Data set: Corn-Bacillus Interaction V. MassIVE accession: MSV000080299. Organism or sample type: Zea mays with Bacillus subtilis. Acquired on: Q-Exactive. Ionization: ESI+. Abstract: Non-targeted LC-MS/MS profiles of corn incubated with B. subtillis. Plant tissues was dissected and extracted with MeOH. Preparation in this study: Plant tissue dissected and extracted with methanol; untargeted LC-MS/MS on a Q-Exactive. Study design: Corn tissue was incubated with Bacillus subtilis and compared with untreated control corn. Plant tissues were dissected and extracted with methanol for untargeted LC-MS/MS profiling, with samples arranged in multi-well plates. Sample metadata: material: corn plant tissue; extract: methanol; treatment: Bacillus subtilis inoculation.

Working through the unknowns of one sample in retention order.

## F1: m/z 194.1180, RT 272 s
89.0599:1 95.0491:1 105.0698:1 107.0493:5[C7H7O+ loss of C4H9NO] 110.0600:1 111.9684:1 113.9638:12 131.9743:7 135.0442:55[C8H7O2+ loss of C3H9N] 136.0476:6 150.0551:12[C8H8NO2+ loss of C3H8] 161.0603:2 166.0500:2 178.0500:17 194.1177:100[C11H16NO2+ precursor]
ID: C11H16NO2+; most likely C11H15NO2 as [M+H]+. No structure assigned.

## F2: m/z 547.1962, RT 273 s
91.0546:3 107.0498:4[C7H7O+] 119.0504:11 147.0442:100[C9H7O2+] 148.0492:11 167.0727:11 229.0886:3 231.1037:5 263.1076:3 291.1060:5[C12H19O8+] 351.1261:5 352.1307:3 368.1313:5 383.1493:32[C22H23O6+ loss of C9H8O3] 384.1595:10 532.4144:3
ID: C31H31O9+; most likely C31H30O9 as [M+H]+. No structure assigned.

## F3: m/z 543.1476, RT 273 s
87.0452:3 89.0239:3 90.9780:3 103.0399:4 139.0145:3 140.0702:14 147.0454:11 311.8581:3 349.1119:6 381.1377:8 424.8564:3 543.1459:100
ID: Fragments with one fitting formula: 103.0399 C4H7O3+, 89.0239 C3H5O3+.

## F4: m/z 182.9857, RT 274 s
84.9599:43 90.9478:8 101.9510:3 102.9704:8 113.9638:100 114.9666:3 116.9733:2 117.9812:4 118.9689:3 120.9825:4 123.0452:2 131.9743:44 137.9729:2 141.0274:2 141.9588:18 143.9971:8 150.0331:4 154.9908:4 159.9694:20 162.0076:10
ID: Reads as inorganic or metal-containing ion.

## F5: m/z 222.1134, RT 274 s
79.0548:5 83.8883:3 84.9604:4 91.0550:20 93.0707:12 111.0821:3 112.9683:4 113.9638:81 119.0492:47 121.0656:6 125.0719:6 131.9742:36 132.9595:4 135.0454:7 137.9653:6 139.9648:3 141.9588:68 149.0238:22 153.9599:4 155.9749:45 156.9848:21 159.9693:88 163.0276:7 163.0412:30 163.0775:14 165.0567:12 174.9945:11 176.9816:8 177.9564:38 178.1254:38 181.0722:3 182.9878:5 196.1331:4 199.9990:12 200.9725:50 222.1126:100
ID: Ion formula probably C12H16NO3+. This scan alone may not settle the call. Some main peaks are unassigned, so the spectrum may be mixed.

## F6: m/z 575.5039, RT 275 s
79.0549:11[C6H7+] 81.0701:81[C6H9+] 82.0742:4 83.0865:24[C6H11+] 85.1021:23[C6H13+] 91.0547:7[C7H7+] 93.0706:14[C7H9+] 95.0856:85[C7H11+] 96.0894:6 97.1024:21 101.1161:5 105.0705:6[C8H9+] 107.0863:15[C8H11+] 109.1012:41[C8H13+] 119.0865:9[C9H11+] 121.1020:5[C9H13+] 123.1183:23 133.1023:7 137.1346:6 147.0451:6[C9H7O2+] 149.1346:5 177.0545:5[C10H9O3+] 232.9319:5 239.2383:8[C16H31O+] 256.7937:4 263.2397:6 275.1982:5 282.1777:5 313.0650:5 314.2975:5 386.7163:5 447.3538:9 553.0781:7 575.5039:100[C37H67O4+ precursor]
ID: Ion formula probably C37H67O4+. The call may need more than this one scan.

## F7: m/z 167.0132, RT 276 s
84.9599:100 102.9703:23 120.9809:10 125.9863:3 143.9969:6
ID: Reads as inorganic or metal-containing ion.

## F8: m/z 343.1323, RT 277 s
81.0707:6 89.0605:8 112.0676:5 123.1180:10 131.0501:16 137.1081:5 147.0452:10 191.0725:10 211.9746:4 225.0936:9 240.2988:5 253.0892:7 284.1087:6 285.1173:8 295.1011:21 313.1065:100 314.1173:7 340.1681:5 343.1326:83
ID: Fragments with one fitting formula: 89.0605 C4H9O2+, 81.0707 C6H9+.
